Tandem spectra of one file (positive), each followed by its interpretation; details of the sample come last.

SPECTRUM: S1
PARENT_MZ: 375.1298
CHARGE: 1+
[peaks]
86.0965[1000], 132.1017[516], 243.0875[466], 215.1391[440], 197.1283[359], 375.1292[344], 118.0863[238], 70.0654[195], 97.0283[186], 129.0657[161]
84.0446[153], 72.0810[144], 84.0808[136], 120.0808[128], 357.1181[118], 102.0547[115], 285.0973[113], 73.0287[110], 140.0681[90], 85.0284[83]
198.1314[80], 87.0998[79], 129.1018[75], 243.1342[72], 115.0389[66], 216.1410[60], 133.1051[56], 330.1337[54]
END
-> Best ion formula, uncertain: C17H19N4O6+. Confidence 0.68. tR 2.1 min.
Structure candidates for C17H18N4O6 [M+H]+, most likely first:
- Vitamin B2 aldehyde, Cc1cc2nc3c(=O)[nH]c(=O)nc-3n(CC(O)C(O)C(O)C=O)c2cc1C (41%)
- Cc1cc2nc3c(=O)[nH]c(=O)nc-3n(CC3OC(O)C(O)C3O)c2cc1C (11%)
- Cc1cc2nc3c(=O)[nH]c(=O)nc-3n(C3OCC(O)C(O)C3O)c2cc1C (6%)
- something else (42%)
Assigned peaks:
- m/z 70.0654 C4H8N+
- m/z 72.0810 C4H10N+
- m/z 73.0287 C3H5O2+
- m/z 84.0446 C4H6NO+
- m/z 84.0808 C5H10N+
- m/z 85.0284 C4H5O2+
- m/z 86.0965 C5H12N+
- m/z 97.0283 C5H5O2+
- m/z 102.0547 C4H8NO2+
- m/z 115.0389 C5H7O3+
- m/z 118.0863 C5H12NO2+
- m/z 120.0808 C8H10N+
- m/z 129.0657 C5H9N2O2+
- m/z 129.1018 C6H13N2O+
- m/z 243.0875 C12H11N4O2+
- m/z 285.0973 C14H13N4O3+ (C3H6O3 lost)
- m/z 357.1181 C17H17N4O5+ (H2O lost)
- m/z 375.1292 precursor

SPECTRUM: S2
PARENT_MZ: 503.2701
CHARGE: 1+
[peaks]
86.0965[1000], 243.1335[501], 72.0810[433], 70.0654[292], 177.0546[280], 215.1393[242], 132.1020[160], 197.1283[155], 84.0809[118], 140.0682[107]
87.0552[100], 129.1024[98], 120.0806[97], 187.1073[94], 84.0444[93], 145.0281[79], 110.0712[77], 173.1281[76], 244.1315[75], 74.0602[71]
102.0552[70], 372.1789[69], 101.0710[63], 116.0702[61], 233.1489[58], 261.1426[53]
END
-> Ion C22H39N4O9+, likely [M+H]+ of C22H38N4O9; structure open. Confidence 0.72. tR 2.2 min.
Structure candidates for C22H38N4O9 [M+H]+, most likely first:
- CC(C)CC(N)C(=O)NC(CCC(=O)O)C(=O)NC(CCC(=O)O)C(=O)NC(CC(C)C)C(=O)O (13%)
- something else (87%)
Assigned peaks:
- m/z 70.0654 C4H8N+
- m/z 72.0810 C4H10N+
- m/z 74.0602 C3H8NO+
- m/z 84.0444 C4H6NO+
- m/z 84.0809 C5H10N+
- m/z 86.0965 C5H12N+
- m/z 87.0552 C3H7N2O+
- m/z 101.0710 C4H9N2O+
- m/z 102.0552 C4H8NO2+
- m/z 110.0712 C5H8N3+
- m/z 116.0702 C5H10NO2+
- m/z 120.0806 C8H10N+
- m/z 129.1024 C6H13N2O+
- m/z 132.1020 C6H14NO2+
- m/z 140.0682 C5H8N4O+•
- m/z 145.0281 C9H5O2+
- m/z 173.1281 C8H17N2O2+
- m/z 177.0546 C10H9O3+
- m/z 187.1073 C8H15N2O3+
- m/z 197.1283 C10H17N2O2+
- m/z 215.1393 C10H19N2O3+
- m/z 233.1489 C10H21N2O4+
- m/z 243.1335 C11H19N2O4+

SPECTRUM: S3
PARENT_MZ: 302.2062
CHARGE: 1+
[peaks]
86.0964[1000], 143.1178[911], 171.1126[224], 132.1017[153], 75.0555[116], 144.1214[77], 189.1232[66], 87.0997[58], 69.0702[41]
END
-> [M+H]+ of C14H27N3O4; a weak lead is Gly-Leu-Ile, CCC(C)C(NC(=O)C(CC(C)C)NC(=O)CN)C(=O)O or something close to it. Confidence 0.50. tR 2.2 min.
Structure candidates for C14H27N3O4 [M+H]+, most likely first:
- Gly-Ile-Ile, CCC(C)C(NC(=O)C(NC(=O)CN)C(C)CC)C(=O)O (17%)
- Gly-Leu-Ile, CCC(C)C(NC(=O)C(CC(C)C)NC(=O)CN)C(=O)O (5%)
- Gly-Ile-Leu, CCC(C)C(NC(=O)CN)C(=O)NC(CC(C)C)C(=O)O (4%)
- something else (74%)
Assigned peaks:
- m/z 69.0702 C5H9+
- m/z 75.0555 C2H7N2O+
- m/z 86.0964 C5H12N+
- m/z 132.1017 C6H14NO2+
- m/z 143.1178 C7H15N2O+
- m/z 171.1126 C8H15N2O2+
- m/z 189.1232 C8H17N2O3+

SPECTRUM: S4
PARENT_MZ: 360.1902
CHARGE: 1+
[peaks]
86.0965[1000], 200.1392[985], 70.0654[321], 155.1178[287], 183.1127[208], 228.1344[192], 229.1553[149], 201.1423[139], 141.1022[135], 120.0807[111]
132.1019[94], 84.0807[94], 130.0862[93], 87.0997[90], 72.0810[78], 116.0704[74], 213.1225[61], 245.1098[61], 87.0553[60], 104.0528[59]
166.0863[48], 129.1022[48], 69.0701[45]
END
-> Ion C19H26N3O4+, likely [M+H]+ of C19H25N3O4; structure open. Confidence 0.76. tR 2.2 min.
Structure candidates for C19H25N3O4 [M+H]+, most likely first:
- Pro-Phe-Pro, O=C(NC(Cc1ccccc1)C(=O)N1CCCC1C(=O)O)C1CCCN1 (11%)
- something else (89%)
Assigned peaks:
- m/z 69.0701 C5H9+
- m/z 70.0654 C4H8N+
- m/z 72.0810 C4H10N+
- m/z 84.0807 C5H10N+
- m/z 86.0965 C5H12N+
- m/z 87.0553 C3H7N2O+
- m/z 116.0704 C5H10NO2+
- m/z 120.0807 C8H10N+
- m/z 129.1022 C6H13N2O+
- m/z 130.0862 C6H12NO2+
- m/z 132.1019 C6H14NO2+
- m/z 141.1022 C7H13N2O+
- m/z 155.1178 C8H15N2O+
- m/z 166.0863 C9H12NO2+
- m/z 183.1127 C9H15N2O2+
- m/z 200.1392 C9H18N3O2+
- m/z 213.1225 C10H17N2O3+
- m/z 228.1344 C10H18N3O3+
- m/z 229.1553 C11H21N2O3+

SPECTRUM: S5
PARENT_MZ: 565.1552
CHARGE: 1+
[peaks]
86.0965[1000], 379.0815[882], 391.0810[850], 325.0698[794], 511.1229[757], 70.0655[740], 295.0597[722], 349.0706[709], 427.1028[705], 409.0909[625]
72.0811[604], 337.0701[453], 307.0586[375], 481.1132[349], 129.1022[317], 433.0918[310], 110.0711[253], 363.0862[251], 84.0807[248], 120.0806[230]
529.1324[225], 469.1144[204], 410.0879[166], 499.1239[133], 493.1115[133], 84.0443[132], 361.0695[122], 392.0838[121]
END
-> Mass differences fit 2 H2O to 529.1324, 3 H2O to 511.1229. By mass alone: 120.0806 C8H10N+, 86.0965 C5H12N+, 84.0807 C5H10N+, 84.0443 C4H6NO+, 72.0811 C4H10N+, 70.0655 C4H8N+. Tentative formulas, best first: C27H25N4O10+ (100% of fragment height). tR 2.2 min.

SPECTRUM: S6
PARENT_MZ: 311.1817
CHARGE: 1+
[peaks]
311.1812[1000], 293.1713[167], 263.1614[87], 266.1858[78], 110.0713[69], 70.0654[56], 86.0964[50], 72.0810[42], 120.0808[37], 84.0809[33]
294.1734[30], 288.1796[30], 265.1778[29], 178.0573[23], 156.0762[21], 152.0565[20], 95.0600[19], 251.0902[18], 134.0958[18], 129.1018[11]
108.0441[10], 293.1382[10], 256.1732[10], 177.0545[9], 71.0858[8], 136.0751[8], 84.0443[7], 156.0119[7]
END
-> Mass differences fit H2O to 293.1713. Tentative formulas, best first: C13H23N6O3+ (84% of fragment height). The first would be C13H22N6O3 as [M+H]+. Under C13H23N6O3+: fragments: 293.1713 C13H21N6O2+, 265.1778 C12H21N6O+, 263.1614 C12H19N6O+, 156.0762 C6H10N3O2+, 152.0565 C5H6N5O+, 136.0751 C8H10NO+, 134.0958 C9H12N+, 129.1018 C6H13N2O+, 120.0808 C8H10N+, 110.0713 C5H8N3+, 108.0441 C6H6NO+, 95.0600 C5H7N2+, 86.0964 C5H12N+, 84.0809 C5H10N+, 84.0443 C4H6NO+, 72.0810 C4H10N+, 71.0858 C5H11+, 70.0654 C4H8N+. tR 2.2 min.

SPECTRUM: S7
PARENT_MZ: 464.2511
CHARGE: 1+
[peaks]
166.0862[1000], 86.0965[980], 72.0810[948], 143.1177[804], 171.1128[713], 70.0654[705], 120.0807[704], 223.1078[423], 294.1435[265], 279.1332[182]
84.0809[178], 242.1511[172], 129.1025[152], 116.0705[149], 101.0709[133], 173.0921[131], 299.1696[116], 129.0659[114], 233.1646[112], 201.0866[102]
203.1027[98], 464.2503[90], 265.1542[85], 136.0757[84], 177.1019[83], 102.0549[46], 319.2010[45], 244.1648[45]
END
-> By mass alone: 129.1025 C6H13N2O+, 120.0807 C8H10N+, 116.0705 C5H10NO2+, 101.0709 C4H9N2O+, 86.0965 C5H12N+, 84.0809 C5H10N+, 72.0810 C4H10N+, 70.0654 C4H8N+. tR 2.2 min.

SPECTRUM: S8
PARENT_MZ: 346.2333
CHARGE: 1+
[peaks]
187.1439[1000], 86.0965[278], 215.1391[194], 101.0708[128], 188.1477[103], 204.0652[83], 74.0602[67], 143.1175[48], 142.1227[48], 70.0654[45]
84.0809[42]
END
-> [M+H]+ of C16H31N3O5; a weak lead is Thr-Leu-Ile, CCC(C)C(NC(=O)C(CC(C)C)NC(=O)C(N)C(C)O)C(=O)O or something close to it. Confidence 0.52. tR 2.2 min.
Structure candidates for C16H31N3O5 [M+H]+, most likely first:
- Thr-Ile-Ile, CCC(C)C(NC(=O)C(NC(=O)C(N)C(C)O)C(C)CC)C(=O)O (13%)
- Thr-Ile-Leu, CCC(C)C(NC(=O)C(N)C(C)O)C(=O)NC(CC(C)C)C(=O)O (7%)
- Thr-Leu-Ile, CCC(C)C(NC(=O)C(CC(C)C)NC(=O)C(N)C(C)O)C(=O)O (5%)
- something else (75%)
Assigned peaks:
- m/z 70.0654 C4H8N+
- m/z 74.0602 C3H8NO+
- m/z 84.0809 C5H10N+
- m/z 86.0965 C5H12N+
- m/z 101.0708 C4H9N2O+
- m/z 142.1227 C8H16NO+
- m/z 143.1175 C7H15N2O+
- m/z 187.1439 C9H19N2O2+
- m/z 215.1391 C10H19N2O3+

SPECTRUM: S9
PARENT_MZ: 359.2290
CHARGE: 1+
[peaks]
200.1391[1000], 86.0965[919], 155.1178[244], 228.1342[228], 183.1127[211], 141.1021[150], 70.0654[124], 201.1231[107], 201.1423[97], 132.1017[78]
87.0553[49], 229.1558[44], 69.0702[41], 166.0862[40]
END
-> [M+H]+ of C16H30N4O5; a weak lead is Asn-Leu-Ile, CCC(C)C(NC(=O)C(CC(C)C)NC(=O)C(N)CC(N)=O)C(=O)O or something close to it. Likely class: Polypeptides. Confidence 0.52. tR 2.2 min.
Assigned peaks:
- m/z 69.0702 C5H9+
- m/z 70.0654 C4H8N+
- m/z 86.0965 C5H12N+
- m/z 87.0553 C3H7N2O+
- m/z 132.1017 C6H14NO2+
- m/z 141.1021 C7H13N2O+
- m/z 155.1178 C8H15N2O+
- m/z 166.0862 C9H12NO2+
- m/z 183.1127 C9H15N2O2+
- m/z 200.1391 C9H18N3O2+
- m/z 201.1231 C9H17N2O3+
- m/z 228.1342 C10H18N3O3+
- m/z 229.1558 C11H21N2O3+

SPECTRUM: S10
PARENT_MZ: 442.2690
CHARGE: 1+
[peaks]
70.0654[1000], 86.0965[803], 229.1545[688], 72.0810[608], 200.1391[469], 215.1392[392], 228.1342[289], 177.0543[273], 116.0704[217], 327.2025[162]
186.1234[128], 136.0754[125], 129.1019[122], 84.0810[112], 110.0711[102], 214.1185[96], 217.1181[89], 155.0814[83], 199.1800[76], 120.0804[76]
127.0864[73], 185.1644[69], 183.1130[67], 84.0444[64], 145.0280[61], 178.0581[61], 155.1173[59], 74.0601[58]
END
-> Ion C20H36N5O6+, likely [M+H]+ of C20H35N5O6; structure open. Likely class: Carboxylic acids and derivatives. Confidence 0.89. tR 2.1 min.
Structure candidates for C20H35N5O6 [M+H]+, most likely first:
- CCC(C)C(NC(=O)C(N)CC(N)=O)C(=O)NC(C(=O)N1CCCC1C(=O)O)C(C)C (in silico) (10%)
- CC(C)CC(NC(=O)C(N)CC(N)=O)C(=O)NC(C(=O)N1CCCC1C(=O)O)C(C)C (in silico) (3%)
- something else (87%)
Assigned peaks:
- m/z 70.0654 C4H8N+
- m/z 72.0810 C4H10N+
- m/z 74.0601 C3H8NO+
- m/z 84.0444 C4H6NO+
- m/z 84.0810 C5H10N+
- m/z 86.0965 C5H12N+
- m/z 110.0711 C5H8N3+
- m/z 116.0704 C5H10NO2+
- m/z 120.0804 C8H10N+
- m/z 127.0864 C6H11N2O+
- m/z 129.1019 C6H13N2O+
- m/z 136.0754 C8H10NO+
- m/z 145.0280 C9H5O2+
- m/z 155.0814 C7H11N2O2+
- m/z 155.1173 C8H15N2O+
- m/z 177.0543 C10H9O3+
- m/z 183.1130 C9H15N2O2+
- m/z 185.1644 C10H21N2O+
- m/z 186.1234 C8H16N3O2+
- m/z 199.1800 C11H23N2O+
- m/z 200.1391 C9H18N3O2+
- m/z 214.1185 C9H16N3O3+
- m/z 215.1392 C10H19N2O3+
- m/z 217.1181 C9H17N2O4+
- m/z 228.1342 C10H18N3O3+
- m/z 229.1545 C11H21N2O3+
- m/z 327.2025 C15H27N4O4+

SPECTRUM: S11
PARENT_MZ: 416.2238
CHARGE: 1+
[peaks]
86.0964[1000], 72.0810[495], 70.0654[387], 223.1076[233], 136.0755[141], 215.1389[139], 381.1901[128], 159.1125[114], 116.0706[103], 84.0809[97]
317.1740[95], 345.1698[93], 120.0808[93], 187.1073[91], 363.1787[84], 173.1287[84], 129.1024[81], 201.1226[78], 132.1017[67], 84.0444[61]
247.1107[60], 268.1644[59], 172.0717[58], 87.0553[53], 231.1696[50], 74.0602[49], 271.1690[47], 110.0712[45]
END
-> By mass alone: 120.0808 C8H10N+, 116.0706 C5H10NO2+, 87.0553 C3H7N2O+, 86.0964 C5H12N+, 84.0809 C5H10N+, 84.0444 C4H6NO+, 72.0810 C4H10N+, 70.0654 C4H8N+. tR 2.2 min.

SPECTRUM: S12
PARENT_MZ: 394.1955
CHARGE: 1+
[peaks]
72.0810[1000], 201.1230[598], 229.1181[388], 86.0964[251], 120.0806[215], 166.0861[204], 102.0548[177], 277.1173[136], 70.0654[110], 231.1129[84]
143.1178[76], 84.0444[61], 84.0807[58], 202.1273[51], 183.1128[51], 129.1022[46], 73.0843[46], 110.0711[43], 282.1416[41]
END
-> [M+H]+ of C19H27N3O6; probably Val-Glu-Phe, CC(C)C(N)C(=O)NC(CCC(=O)O)C(=O)NC(Cc1ccccc1)C(=O)O or a near isomer. Likely class: Carboxylic acids and derivatives. Confidence 0.70. tR 2.1 min.
Structure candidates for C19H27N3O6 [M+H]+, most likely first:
- Val-Glu-Phe, CC(C)C(N)C(=O)NC(CCC(=O)O)C(=O)NC(Cc1ccccc1)C(=O)O (70%)
- something else (30%)
Assigned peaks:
- m/z 70.0654 C4H8N+
- m/z 72.0810 C4H10N+
- m/z 84.0444 C4H6NO+
- m/z 84.0807 C5H10N+
- m/z 86.0964 C5H12N+
- m/z 102.0548 C4H8NO2+
- m/z 110.0711 C5H8N3+
- m/z 120.0806 C8H10N+
- m/z 129.1022 C6H13N2O+
- m/z 143.1178 C7H15N2O+
- m/z 166.0861 C9H12NO2+
- m/z 183.1128 C9H15N2O2+
- m/z 201.1230 C9H17N2O3+
- m/z 229.1181 C10H17N2O4+
- m/z 231.1129 C13H15N2O2+
- m/z 277.1173 C14H17N2O4+

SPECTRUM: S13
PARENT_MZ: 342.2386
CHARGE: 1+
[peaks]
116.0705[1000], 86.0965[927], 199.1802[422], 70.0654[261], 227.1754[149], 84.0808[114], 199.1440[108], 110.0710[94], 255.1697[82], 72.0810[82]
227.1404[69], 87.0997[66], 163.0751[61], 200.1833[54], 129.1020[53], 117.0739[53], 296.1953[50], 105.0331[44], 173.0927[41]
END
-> [M+H]+ of C17H31N3O4; a weak lead is Ile-Ile-Pro, CCC(C)C(N)C(=O)NC(C(=O)N1CCCC1C(=O)O)C(C)CC or something close to it. Likely class: Carboxylic acids and derivatives. Confidence 0.52. tR 2.1 min.
Structure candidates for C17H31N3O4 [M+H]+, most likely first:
- Ile-Ile-Pro, CCC(C)C(N)C(=O)NC(C(=O)N1CCCC1C(=O)O)C(C)CC (25%)
- Ile-Leu-Pro, CCC(C)C(N)C(=O)NC(CC(C)C)C(=O)N1CCCC1C(=O)O (8%)
- Leu-Ile-Pro, CCC(C)C(NC(=O)C(N)CC(C)C)C(=O)N1CCCC1C(=O)O (5%)
- Leu-Leu-Pro, CC(C)CC(N)C(=O)NC(CC(C)C)C(=O)N1CCCC1C(=O)O (5%)
- something else (57%)
Assigned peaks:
- m/z 70.0654 C4H8N+
- m/z 72.0810 C4H10N+
- m/z 84.0808 C5H10N+
- m/z 86.0965 C5H12N+
- m/z 105.0331 C7H5O+
- m/z 110.0710 C5H8N3+
- m/z 116.0705 C5H10NO2+
- m/z 129.1020 C6H13N2O+
- m/z 163.0751 C10H11O2+
- m/z 173.0927 C7H13N2O3+
- m/z 199.1440 C10H19N2O2+
- m/z 199.1802 C11H23N2O+
- m/z 227.1754 C12H23N2O2+
- m/z 255.1697 C13H23N2O3+ (C4H9NO lost)
- m/z 296.1953 C15H26N3O3+ (C2H6O lost)

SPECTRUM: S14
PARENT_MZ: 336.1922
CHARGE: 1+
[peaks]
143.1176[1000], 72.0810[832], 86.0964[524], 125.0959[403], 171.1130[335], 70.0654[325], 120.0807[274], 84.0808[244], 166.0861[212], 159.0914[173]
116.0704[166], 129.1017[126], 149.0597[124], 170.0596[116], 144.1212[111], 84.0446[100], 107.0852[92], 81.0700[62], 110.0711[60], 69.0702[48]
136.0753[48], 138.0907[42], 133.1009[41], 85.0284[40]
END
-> [M+H]+ of C17H25N3O4; a weak lead is Ala-Val-Phe, CC(N)C(=O)NC(C(=O)NC(Cc1ccccc1)C(=O)O)C(C)C or something close to it. Confidence 0.51. tR 2.1 min.
Assigned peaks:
- m/z 69.0702 C5H9+
- m/z 70.0654 C4H8N+
- m/z 72.0810 C4H10N+
- m/z 81.0700 C6H9+
- m/z 84.0446 C4H6NO+
- m/z 84.0808 C5H10N+
- m/z 85.0284 C4H5O2+
- m/z 86.0964 C5H12N+
- m/z 107.0852 C8H11+
- m/z 110.0711 C5H8N3+
- m/z 116.0704 C5H10NO2+
- m/z 120.0807 C8H10N+
- m/z 125.0959 C8H13O+
- m/z 129.1017 C6H13N2O+
- m/z 133.1009 C10H13+
- m/z 136.0753 C8H10NO+
- m/z 138.0907 C8H12NO+
- m/z 143.1176 C7H15N2O+
- m/z 149.0597 C9H9O2+
- m/z 159.0914 C10H11N2+
- m/z 166.0861 C9H12NO2+
- m/z 170.0596 C11H8NO+
- m/z 171.1130 C8H15N2O2+

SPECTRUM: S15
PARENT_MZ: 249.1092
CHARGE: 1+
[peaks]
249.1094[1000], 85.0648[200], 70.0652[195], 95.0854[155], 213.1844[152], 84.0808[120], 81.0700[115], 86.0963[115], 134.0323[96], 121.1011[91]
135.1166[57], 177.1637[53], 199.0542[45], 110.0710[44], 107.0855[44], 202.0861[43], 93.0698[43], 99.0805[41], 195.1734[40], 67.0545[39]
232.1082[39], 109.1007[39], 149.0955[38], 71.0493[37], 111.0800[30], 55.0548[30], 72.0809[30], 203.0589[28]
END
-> By mass alone: 135.1166 C10H15+, 110.0710 C5H8N3+, 109.1007 C8H13+, 107.0855 C8H11+, 95.0854 C7H11+, 93.0698 C7H9+, 86.0963 C5H12N+, 84.0808 C5H10N+, 81.0700 C6H9+, 72.0809 C4H10N+, 70.0652 C4H8N+, 67.0545 C5H7+, 55.0548 C4H7+. Tentative formulas, best first: C10H13N6O2+ (68% of fragment height). tR 2.1 min.

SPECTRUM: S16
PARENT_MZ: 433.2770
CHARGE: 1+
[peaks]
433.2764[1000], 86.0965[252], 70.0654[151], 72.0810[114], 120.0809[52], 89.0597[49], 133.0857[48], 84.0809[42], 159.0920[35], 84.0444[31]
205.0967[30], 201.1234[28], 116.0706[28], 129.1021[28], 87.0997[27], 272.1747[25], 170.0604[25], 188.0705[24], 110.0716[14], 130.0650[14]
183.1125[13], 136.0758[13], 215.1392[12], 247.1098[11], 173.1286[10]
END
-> By mass alone: 130.0650 C9H8N+, 120.0809 C8H10N+, 116.0706 C5H10NO2+, 89.0597 C4H9O2+, 86.0965 C5H12N+, 84.0809 C5H10N+, 84.0444 C4H6NO+, 72.0810 C4H10N+, 70.0654 C4H8N+. tR 2.2 min.

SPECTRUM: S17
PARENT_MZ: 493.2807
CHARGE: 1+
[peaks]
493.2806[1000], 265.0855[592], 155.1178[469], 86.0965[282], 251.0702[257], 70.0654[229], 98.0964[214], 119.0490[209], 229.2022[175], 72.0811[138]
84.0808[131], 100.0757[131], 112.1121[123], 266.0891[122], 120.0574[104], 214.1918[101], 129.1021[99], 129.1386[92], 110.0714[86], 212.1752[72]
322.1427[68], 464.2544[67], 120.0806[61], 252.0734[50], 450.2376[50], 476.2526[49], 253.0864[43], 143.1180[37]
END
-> [M+H]+ of C28H36N4O4; a weak lead is O=C1C2c3cc(ccc3OC2c2ccc(O)cc2)C2CC(O)=NCCCN1CCCCNCCCN2 or something close to it. Confidence 0.51. tR 2.2 min.
Structure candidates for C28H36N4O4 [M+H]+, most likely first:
- O=C1C2c3cc(ccc3OC2c2ccc(O)cc2)C2CC(O)=NCCCN1CCCCNCCCN2 (35%)
- O=C1CC2NCCCNCCCCN(CCCN1)C(=O)C=Cc1ccc(O)c(c1)Oc1ccc2cc1 (12%)
- O=C1CC2NCCCNCCCCN(CCCN1)C(=O)C1c3c(cccc32)OC1c1ccc(O)cc1 (11%)
- O=C1CC2NCCCCNCCCN(CCCN1)C(=O)C1c3cc2ccc3OC1c1ccc(O)cc1 (6%)
- something else (36%)
Assigned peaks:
- m/z 70.0654 C4H8N+
- m/z 72.0811 C4H10N+
- m/z 84.0808 C5H10N+
- m/z 86.0965 C5H12N+
- m/z 98.0964 C6H12N+
- m/z 100.0757 C5H10NO+
- m/z 110.0714 C5H8N3+
- m/z 112.1121 C7H14N+
- m/z 119.0490 C8H7O+
- m/z 120.0574 C8H8O+•
- m/z 120.0806 C8H10N+
- m/z 129.1021 C6H13N2O+
- m/z 129.1386 C7H17N2+
- m/z 143.1180 C7H15N2O+
- m/z 155.1178 C8H15N2O+
- m/z 212.1752 C11H22N3O+
- m/z 214.1918 C11H24N3O+
- m/z 229.2022 C11H25N4O+
- m/z 251.0702 C16H11O3+
- m/z 253.0864 C16H13O3+
- m/z 265.0855 C17H13O3+
- m/z 322.1427 C20H20NO3+
- m/z 450.2376 C26H32N3O4+ (C2H5N lost)
- m/z 464.2544 C27H34N3O4+ (CH3N lost)
- m/z 476.2526 C28H34N3O4+ (NH3 lost)
- m/z 493.2806 precursor

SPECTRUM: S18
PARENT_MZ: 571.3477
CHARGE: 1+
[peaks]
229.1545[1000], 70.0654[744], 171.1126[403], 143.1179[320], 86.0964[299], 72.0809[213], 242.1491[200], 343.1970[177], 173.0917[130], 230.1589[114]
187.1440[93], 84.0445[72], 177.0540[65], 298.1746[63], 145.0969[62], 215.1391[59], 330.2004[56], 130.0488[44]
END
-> Ion C26H47N6O8+, likely [M+H]+ of C26H46N6O8; structure open. Confidence 0.76. tR 2.2 min.
Assigned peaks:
- m/z 70.0654 C4H8N+
- m/z 72.0809 C4H10N+
- m/z 84.0445 C4H6NO+
- m/z 86.0964 C5H12N+
- m/z 143.1179 C7H15N2O+
- m/z 145.0969 C6H13N2O2+
- m/z 171.1126 C8H15N2O2+
- m/z 173.0917 C7H13N2O3+
- m/z 177.0540 C10H9O3+
- m/z 187.1440 C9H19N2O2+
- m/z 215.1391 C10H19N2O3+
- m/z 229.1545 C11H21N2O3+
- m/z 242.1491 C11H20N3O3+
- m/z 343.1970 C15H27N4O5+

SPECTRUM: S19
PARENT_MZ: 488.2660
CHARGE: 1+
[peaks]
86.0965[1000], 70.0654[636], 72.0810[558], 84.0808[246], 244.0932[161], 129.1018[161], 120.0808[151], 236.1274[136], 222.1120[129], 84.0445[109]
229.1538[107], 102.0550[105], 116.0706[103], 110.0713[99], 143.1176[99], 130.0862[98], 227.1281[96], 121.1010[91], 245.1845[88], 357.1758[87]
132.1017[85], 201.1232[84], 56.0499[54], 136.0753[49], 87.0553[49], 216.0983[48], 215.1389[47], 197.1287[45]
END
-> By mass alone: 120.0808 C8H10N+, 116.0706 C5H10NO2+, 102.0550 C4H8NO2+, 86.0965 C5H12N+, 84.0808 C5H10N+, 84.0445 C4H6NO+, 72.0810 C4H10N+, 70.0654 C4H8N+, 56.0499 C3H6N+. tR 2.2 min.

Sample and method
Source: Mus musculus
Instrument: Q Exactive
Sample: strain: C57BL/6N; method: C18 UHPLC, Q Exactive, positive mode; material: feces
Study: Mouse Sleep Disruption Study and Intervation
Tags: Sleep Disruption
Repository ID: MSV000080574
